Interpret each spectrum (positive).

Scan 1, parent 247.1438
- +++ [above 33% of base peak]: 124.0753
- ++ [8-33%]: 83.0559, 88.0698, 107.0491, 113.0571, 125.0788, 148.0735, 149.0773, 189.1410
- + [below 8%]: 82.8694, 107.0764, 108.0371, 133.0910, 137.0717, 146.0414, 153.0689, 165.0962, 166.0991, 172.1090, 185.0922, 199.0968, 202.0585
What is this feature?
Ion formula probably C14H19N2O2+. Estimated probability 0.58. Elutes at 9.6 min.
Fragment ions: 107.0491 = C7H7O+ | 124.0753 = C7H10NO+ | 137.0717 = C7H9N2O+ | 153.0689 = C12H9+ loss of C2H10N2O2

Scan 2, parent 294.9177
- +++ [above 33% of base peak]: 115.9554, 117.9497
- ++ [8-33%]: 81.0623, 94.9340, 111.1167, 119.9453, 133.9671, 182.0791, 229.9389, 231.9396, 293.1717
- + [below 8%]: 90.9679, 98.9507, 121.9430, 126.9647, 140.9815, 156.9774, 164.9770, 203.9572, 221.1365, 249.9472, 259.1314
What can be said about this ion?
Reads as inorganic or metal-containing ion. Estimated probability 0.65. Elutes at 13.5 min.

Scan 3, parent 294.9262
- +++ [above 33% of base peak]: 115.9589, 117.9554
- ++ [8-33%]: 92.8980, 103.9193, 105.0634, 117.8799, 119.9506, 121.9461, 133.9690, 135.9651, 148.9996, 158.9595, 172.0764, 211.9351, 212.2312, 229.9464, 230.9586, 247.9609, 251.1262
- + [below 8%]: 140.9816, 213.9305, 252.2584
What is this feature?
Reads as inorganic or metal-containing ion. Estimated probability 0.65. Elutes at 13.5 min.

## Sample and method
Listed for the study as a whole: Staphylococcus aureus, Staphylococcus haemolyticus, Acinetobacter pittii, Pantoea conspicua
Instrument: maXis
Preparation in this study: 50% MeOH extraction of bacterial isolates; C18 reversed-phase UHPLC, Bruker maXis Impact QTOF, positive mode LC-MS/MS, 5 uL injection.
Study design: Bacterial isolates from the International Space Station were extracted with 50% methanol and profiled by C18 LC-MS/MS in positive mode. The study pairs metabolomic data with metagenomes of each isolate. Runs include isolate samples, solvent and resuspension buffer blanks.
Method: C18 reversed phase, positive mode, maXis Impact
Extract: 50% methanol
Material: bacterial isolate extract
Data set: Metabolome vs Metagenome Project
